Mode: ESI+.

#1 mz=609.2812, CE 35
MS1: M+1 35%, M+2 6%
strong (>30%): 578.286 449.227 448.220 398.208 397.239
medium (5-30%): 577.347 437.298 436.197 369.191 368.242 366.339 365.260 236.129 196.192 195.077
[M+H]+ of C33H40N2O9; best candidate, uncertain: Reserpine, COC(=O)C1C2CC3c4[nH]c5cc(OC)ccc5c4CCN3CC2CC(OC(=O)c2cc(OC)c(OC)c(OC)c2)C1OC. A better scan would help confirm this. Estimated probability 0.52. Retention time: 2766 s.
Ranked candidates for C33H40N2O9 [M+H]+: Reserpine, COC(=O)C1C2CC3c4[nH]c5cc(OC)ccc5c4CCN3CC2CC(OC(=O)c2cc(OC)c(OC)c(OC)c2)C1OC: 0.52; Methoserpidine, COC(=O)C1C2CC3c4[nH]c5ccc(OC)cc5c4CCN3CC2CC(OC(=O)c2cc(OC)c(OC)c(OC)c2)C1OC: 0.07; not listed: 0.41
Peak assignments: 195.077 C9H11N2O3+; 236.129 C13H18NO3+; 365.260 C24H33N2O+; 368.242 C20H34NO5+; 369.191 C19H29O7+; 397.239 C25H33O4+; 436.197 C22H30NO8+; 449.227 C23H33N2O7+

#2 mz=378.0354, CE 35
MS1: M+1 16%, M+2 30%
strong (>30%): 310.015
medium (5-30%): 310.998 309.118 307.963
Reads as inorganic or metal-containing ion. A better scan would help confirm this. Estimated probability 0.78. Retention time: 2766 s.

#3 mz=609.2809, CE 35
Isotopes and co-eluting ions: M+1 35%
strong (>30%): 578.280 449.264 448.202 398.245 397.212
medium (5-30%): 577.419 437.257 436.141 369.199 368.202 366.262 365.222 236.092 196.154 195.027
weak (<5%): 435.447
[M+H]+ of C33H40N2O9; best candidate, uncertain: Reserpine, COC(=O)C1C2CC3c4[nH]c5cc(OC)ccc5c4CCN3CC2CC(OC(=O)c2cc(OC)c(OC)c(OC)c2)C1OC. A better scan would help confirm this. Estimated probability 0.52. Retention time: 2767 s.
Ranked candidates for C33H40N2O9 [M+H]+: Reserpine, COC(=O)C1C2CC3c4[nH]c5cc(OC)ccc5c4CCN3CC2CC(OC(=O)c2cc(OC)c(OC)c(OC)c2)C1OC: 0.52; Methoserpidine, COC(=O)C1C2CC3c4[nH]c5ccc(OC)cc5c4CCN3CC2CC(OC(=O)c2cc(OC)c(OC)c(OC)c2)C1OC: 0.07; not listed: 0.41
Peak assignments: 195.027 C9H7O5+; 236.092 C12H14NO4+; 365.222 C23H29N2O2+; 368.202 C26H26NO+; 397.212 C23H29N2O4+; 436.141 C24H22NO7+

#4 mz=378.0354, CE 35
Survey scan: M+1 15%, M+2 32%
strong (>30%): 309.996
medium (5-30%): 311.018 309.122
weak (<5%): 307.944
Reads as inorganic or metal-containing ion. A better scan would help confirm this. Estimated probability 0.78. Retention time: 2768 s.

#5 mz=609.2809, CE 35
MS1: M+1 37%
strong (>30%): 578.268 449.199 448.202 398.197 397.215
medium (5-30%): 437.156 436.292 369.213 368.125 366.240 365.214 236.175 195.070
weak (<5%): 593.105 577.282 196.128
[M+H]+ of C33H40N2O9; best candidate, uncertain: Reserpine, COC(=O)C1C2CC3c4[nH]c5cc(OC)ccc5c4CCN3CC2CC(OC(=O)c2cc(OC)c(OC)c(OC)c2)C1OC. A better scan would help confirm this. Estimated probability 0.52. Retention time: 2769 s.
Ranked candidates for C33H40N2O9 [M+H]+: Reserpine, COC(=O)C1C2CC3c4[nH]c5cc(OC)ccc5c4CCN3CC2CC(OC(=O)c2cc(OC)c(OC)c(OC)c2)C1OC: 0.52; Methoserpidine, COC(=O)C1C2CC3c4[nH]c5ccc(OC)cc5c4CCN3CC2CC(OC(=O)c2cc(OC)c(OC)c(OC)c2)C1OC: 0.07; not listed: 0.41
Peak assignments: 398.197 C23H28NO5+

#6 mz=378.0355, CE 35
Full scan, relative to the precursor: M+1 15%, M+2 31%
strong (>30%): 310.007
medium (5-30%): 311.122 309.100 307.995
Reads as inorganic or metal-containing ion. A better scan would help confirm this. Estimated probability 0.78. Retention time: 2770 s.

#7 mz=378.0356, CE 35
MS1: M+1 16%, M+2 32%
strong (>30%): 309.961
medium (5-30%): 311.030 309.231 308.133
Reads as inorganic or metal-containing ion. A better scan would help confirm this. Estimated probability 0.78. Retention time: 2772 s.

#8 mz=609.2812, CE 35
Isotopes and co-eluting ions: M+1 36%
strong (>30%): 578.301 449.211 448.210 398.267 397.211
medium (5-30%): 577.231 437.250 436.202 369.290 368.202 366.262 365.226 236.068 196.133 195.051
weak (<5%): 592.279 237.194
[M+H]+ of C33H40N2O9; best candidate, uncertain: Reserpine, COC(=O)C1C2CC3c4[nH]c5cc(OC)ccc5c4CCN3CC2CC(OC(=O)c2cc(OC)c(OC)c(OC)c2)C1OC. A better scan would help confirm this. Estimated probability 0.52. Retention time: 2773 s.
Ranked candidates for C33H40N2O9 [M+H]+: Reserpine, COC(=O)C1C2CC3c4[nH]c5cc(OC)ccc5c4CCN3CC2CC(OC(=O)c2cc(OC)c(OC)c(OC)c2)C1OC: 0.52; Methoserpidine, COC(=O)C1C2CC3c4[nH]c5ccc(OC)cc5c4CCN3CC2CC(OC(=O)c2cc(OC)c(OC)c(OC)c2)C1OC: 0.07; not listed: 0.41
Peak assignments: 195.051 C6H11O7+; 196.133 C11H18NO2+; 368.202 C26H26NO+; 397.211 C23H29N2O4+; 448.210 C27H30NO5+

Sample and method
Listed for the study as a whole: Jatropha curcas, blank sample
Instrument: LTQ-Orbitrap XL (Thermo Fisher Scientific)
Sample metadata: organism: Jatropha curcas; tissue: fruit; isolate: KDRI2022_SE15_JC0003
Data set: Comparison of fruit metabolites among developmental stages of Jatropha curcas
